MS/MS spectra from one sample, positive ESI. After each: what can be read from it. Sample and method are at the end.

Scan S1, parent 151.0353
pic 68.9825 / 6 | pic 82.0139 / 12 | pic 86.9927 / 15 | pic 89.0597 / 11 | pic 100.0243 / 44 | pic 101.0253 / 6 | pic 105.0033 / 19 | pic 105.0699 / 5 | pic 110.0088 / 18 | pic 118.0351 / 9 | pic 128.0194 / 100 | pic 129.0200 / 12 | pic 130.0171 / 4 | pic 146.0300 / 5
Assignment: Probably not a sample metabolite as such: magnesium adduct ion, MgC5H7N2O2+. (p = 0.79). RT = 1.3 min

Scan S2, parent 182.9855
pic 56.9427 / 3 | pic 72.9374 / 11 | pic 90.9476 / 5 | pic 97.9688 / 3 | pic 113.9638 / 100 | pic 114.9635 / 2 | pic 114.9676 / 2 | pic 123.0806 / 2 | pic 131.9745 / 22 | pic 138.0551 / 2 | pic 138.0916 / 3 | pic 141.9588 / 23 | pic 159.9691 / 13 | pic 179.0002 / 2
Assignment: Reads as inorganic or metal-containing ion. (p = 0.80). RT = 1.3 min

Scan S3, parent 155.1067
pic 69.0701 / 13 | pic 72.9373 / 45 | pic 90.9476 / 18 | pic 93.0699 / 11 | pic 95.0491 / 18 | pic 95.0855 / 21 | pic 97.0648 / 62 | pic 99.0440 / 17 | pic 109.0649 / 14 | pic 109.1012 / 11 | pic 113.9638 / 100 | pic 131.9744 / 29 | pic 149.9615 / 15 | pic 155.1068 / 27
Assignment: C9H15O2+; most likely C9H14O2 as [M+H]+. No structure assigned. RT = 1.3 min

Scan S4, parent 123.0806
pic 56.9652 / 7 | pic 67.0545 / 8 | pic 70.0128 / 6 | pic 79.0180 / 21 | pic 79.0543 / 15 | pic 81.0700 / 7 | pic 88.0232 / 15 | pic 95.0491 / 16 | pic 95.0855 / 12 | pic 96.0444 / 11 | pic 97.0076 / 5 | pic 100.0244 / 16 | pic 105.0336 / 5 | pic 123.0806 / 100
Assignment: C8H11O+; most likely C8H10O as [M+H]+. No structure assigned. (p = 0.84). RT = 1.3 min.
Peak assignments: 67.0545 = C5H7+ (loss of C3H4O); 79.0180 = C5H3O+ (loss of C3H8); 79.0543 = C6H7+ (loss of C2H4O); 81.0700 = C6H9+ (loss of C2H2O); 95.0491 = C6H7O+ (loss of C2H4); 95.0855 = C7H11+ (loss of CO); 123.0806 = C8H11O+ (precursor)
Possible structures for C8H10O [M+H]+ (probability): 1-Phenylethanol, CC(O)c1ccccc1, p=12%; 2-Phenylethanol, OCCc1ccccc1, p=5%; 2-Methylbenzyl alcohol, Cc1ccccc1CO, p=5%; none of these, p=78%

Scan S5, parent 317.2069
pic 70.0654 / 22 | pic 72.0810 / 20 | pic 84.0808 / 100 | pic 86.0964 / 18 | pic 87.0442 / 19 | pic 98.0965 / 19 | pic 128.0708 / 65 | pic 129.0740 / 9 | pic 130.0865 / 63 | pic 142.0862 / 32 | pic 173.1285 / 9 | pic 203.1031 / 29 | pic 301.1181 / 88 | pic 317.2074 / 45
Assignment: C15H29N2O5+; most likely C15H28N2O5 as [M+H]+. No structure assigned. (p = 0.83). RT = 1.3 min.
Peak assignments: 70.0654 = C4H8N+; 72.0810 = C4H10N+; 84.0808 = C5H10N+; 86.0964 = C5H12N+; 87.0442 = C4H7O2+; 98.0965 = C6H12N+; 128.0708 = C6H10NO2+ (loss of C9H19NO3); 130.0865 = C6H12NO2+ (loss of C9H17NO3); 142.0862 = C7H12NO2+ (loss of C8H17NO3); 173.1285 = C8H17N2O2+ (loss of C7H12O3); 203.1031 = C8H15N2O4+ (loss of C7H14O); 317.2074 = C15H29N2O5+ (precursor)

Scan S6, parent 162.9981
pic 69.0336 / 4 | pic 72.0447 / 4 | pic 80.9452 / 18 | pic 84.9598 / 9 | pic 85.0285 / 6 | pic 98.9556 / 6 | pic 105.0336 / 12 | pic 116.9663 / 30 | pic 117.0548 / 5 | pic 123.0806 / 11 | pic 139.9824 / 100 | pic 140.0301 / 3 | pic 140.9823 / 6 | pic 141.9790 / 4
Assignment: Reads as inorganic or metal-containing ion. (p = 0.80). RT = 1.3 min

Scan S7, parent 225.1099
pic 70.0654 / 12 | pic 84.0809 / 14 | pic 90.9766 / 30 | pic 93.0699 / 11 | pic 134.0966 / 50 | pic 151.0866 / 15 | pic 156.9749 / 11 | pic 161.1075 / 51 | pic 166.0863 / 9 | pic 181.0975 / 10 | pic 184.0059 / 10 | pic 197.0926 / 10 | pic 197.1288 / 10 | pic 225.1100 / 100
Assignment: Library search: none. Formula: undetermined. Small ions: 161.1075 C10H13N2+, 151.0866 C8H11N2O+, 134.0966 C9H12N+, 84.0809 C5H10N+, 70.0654 C4H8N+. RT = 1.4 min

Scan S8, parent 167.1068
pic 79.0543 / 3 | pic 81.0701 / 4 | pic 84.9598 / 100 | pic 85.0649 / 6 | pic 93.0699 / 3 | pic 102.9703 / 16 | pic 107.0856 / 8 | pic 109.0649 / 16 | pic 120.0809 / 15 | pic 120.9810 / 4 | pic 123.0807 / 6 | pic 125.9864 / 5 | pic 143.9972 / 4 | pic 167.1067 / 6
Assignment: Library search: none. Formula: undetermined. Small ions: 123.0807 C8H11O+, 120.0809 C8H10N+, 109.0649 C7H9O+, 107.0856 C8H11+, 85.0649 C5H9O+. RT = 1.4 min
